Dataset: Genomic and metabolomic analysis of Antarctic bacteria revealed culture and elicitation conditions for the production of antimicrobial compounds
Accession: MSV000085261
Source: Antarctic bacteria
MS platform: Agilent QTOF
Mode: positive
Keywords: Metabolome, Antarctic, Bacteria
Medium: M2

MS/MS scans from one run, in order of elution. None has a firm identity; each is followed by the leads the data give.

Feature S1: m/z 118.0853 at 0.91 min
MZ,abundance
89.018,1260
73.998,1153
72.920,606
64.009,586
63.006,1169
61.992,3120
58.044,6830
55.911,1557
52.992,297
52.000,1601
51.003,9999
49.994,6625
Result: Tentative composition C5H12NO2+. Some main peaks are unassigned, so the spectrum may be mixed.

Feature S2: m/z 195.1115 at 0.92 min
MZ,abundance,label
89.037,677,
81.061,568,
79.052,1279,C6H7+
78.033,1572,C5H4N+
77.043,301,
72.933,1076,
70.064,9999,C4H8N+
69.055,2157,
68.046,1742,
63.941,1461,
63.023,951,C5H3+
56.938,1537,
56.042,441,
56.015,1911,
55.041,873,
54.036,1980,
53.039,3696,C4H5+
51.021,1664,
Result: Tentatively O=C1C2CCCN2C(=O)C2CCCN12 or a related isomer (C10H14N2O2, [M+H]+). A better scan would help confirm this.
Structure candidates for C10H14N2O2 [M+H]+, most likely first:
  O=C1C2CCCN2C(=O)C2CCCN12, p=57%
  C=CCC1NC(=O)C2CCCN2C1=O, p=4%
  none of these, p=39%

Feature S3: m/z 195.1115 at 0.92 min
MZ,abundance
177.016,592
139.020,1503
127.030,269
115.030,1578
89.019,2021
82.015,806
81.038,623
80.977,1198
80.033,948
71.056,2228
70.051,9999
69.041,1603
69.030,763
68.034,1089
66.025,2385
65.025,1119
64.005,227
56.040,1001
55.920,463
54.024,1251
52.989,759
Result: Tentative composition C10H15N2O2+. A better scan would help confirm this. Some main peaks are unassigned, so the spectrum may be mixed.

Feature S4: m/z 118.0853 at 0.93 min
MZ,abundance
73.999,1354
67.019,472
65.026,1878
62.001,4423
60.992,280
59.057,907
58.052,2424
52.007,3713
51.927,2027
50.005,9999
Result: Tentative composition C5H12NO2+. A better scan would help confirm this. Some main peaks are unassigned, so the spectrum may be mixed.

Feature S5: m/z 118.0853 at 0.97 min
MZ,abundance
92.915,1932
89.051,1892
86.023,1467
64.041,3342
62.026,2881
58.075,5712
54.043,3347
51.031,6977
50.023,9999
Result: Composition C5H12NO2+; not identified further. A better scan would help confirm this. Some main peaks are unassigned, so the spectrum may be mixed.

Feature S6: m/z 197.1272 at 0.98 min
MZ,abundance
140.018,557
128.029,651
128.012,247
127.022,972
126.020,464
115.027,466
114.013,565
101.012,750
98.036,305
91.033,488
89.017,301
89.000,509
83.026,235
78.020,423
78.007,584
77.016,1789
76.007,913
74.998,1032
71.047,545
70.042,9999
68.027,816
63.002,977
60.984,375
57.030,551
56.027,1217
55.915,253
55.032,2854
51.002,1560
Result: Ion C10H17N2O2+, likely [M+H]+ of C10H16N2O2; structure open. A better scan would help confirm this.

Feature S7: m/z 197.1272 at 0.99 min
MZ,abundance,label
152.051,1107,
140.048,1748,
128.045,1500,
127.054,4387,
115.051,1373,C4H7N2O2+ (loss of C6H10)
102.043,2270,
101.039,2317,C8H5+ (loss of C2H12N2O2)
99.021,1474,
89.037,1338,
79.947,1338,
79.041,1605,
77.038,6777,C6H5+
76.026,1190,
75.023,3527,
72.940,408,
71.067,1334,
70.065,9999,C4H8N+
68.050,1837,C4H6N+
65.037,1743,C5H5+
64.027,619,
63.021,4594,
58.995,2507,
57.056,2754,
57.020,1025,
55.052,1245,
54.033,2095,C3H4N+
53.037,1363,C4H5+
51.024,1094,C4H3+
Result: Ion C10H17N2O2+, likely [M+H]+ of C10H16N2O2; structure open. A better scan would help confirm this.

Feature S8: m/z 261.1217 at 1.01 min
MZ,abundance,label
108.034,482,
107.033,2756,
103.037,779,C4H7O3+
96.027,296,
91.040,3149,C3H7O3+
82.054,316,
81.024,285,
79.040,504,
78.029,1510,
77.026,9999,
71.057,460,
70.053,6742,
67.031,271,
65.027,1366,
62.008,210,
55.009,1529,
54.024,649,
53.029,721,
51.014,586,
Result: Likely cyclo(tyrosyl-prolyl), O=C1NC(Cc2ccc(O)cc2)C(=O)N2CCCC12 or a close isomer (C14H16N2O3, [M+H]+). Class: Carboxylic acids and derivatives. A better scan would help confirm this.
Structure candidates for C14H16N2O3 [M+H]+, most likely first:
  cyclo(tyrosyl-prolyl), O=C1NC(Cc2ccc(O)cc2)C(=O)N2CCCC12, p=86%
  none of these, p=14%

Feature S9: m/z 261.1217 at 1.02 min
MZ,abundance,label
137.047,322,
120.023,400,
108.031,421,
107.031,3217,
98.029,586,
92.045,377,
91.041,1656,
81.017,358,
79.042,967,
78.033,653,
77.026,9745,
72.927,321,
70.054,9999,
69.045,649,C3H5N2+
68.038,703,
66.032,685,
65.027,770,
60.978,408,
55.008,556,
53.031,421,
51.015,1609,
Result: Composition C14H17N2O3+; not identified further. A better scan would help confirm this.

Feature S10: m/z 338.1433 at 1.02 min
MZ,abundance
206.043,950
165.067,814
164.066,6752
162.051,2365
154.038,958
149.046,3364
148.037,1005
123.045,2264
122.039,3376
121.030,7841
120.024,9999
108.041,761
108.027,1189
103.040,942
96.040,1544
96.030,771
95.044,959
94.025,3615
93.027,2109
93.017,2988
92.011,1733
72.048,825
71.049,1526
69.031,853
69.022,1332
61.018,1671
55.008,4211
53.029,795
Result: No formula scored well. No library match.

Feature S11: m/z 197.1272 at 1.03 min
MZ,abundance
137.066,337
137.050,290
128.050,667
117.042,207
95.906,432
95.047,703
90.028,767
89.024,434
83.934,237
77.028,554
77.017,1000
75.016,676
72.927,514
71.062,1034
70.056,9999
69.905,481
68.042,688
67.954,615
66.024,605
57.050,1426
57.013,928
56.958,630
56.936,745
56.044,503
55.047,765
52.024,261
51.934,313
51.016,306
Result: Tentative composition C10H17N2O2+. A better scan would help confirm this. Some main peaks are unassigned, so the spectrum may be mixed.

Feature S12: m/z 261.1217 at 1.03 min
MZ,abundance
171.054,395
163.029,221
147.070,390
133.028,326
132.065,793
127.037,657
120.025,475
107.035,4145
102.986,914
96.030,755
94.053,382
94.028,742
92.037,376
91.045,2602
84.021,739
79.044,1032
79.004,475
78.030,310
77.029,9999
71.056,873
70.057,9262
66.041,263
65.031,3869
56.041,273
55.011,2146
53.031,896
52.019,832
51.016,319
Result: Tentative composition C14H17N2O3+. A better scan would help confirm this. Some main peaks are unassigned, so the spectrum may be mixed.

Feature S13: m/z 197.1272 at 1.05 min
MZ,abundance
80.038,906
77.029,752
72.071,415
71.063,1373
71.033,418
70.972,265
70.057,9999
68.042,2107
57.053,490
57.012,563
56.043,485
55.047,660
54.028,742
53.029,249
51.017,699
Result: Tentative composition C10H17N2O2+. A better scan would help confirm this. Some main peaks are unassigned, so the spectrum may be mixed.

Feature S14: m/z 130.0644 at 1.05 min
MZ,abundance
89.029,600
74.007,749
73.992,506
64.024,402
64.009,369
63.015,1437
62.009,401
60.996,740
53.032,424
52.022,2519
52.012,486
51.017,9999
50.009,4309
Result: Tentative composition C9H8N+. Some main peaks are unassigned, so the spectrum may be mixed.

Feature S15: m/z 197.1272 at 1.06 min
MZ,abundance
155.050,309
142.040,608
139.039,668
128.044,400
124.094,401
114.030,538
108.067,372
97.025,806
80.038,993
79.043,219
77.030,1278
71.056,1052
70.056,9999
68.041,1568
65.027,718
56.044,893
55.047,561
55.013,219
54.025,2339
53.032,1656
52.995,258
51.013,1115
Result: Tentative composition C10H17N2O2+. A better scan would help confirm this. Some main peaks are unassigned, so the spectrum may be mixed.
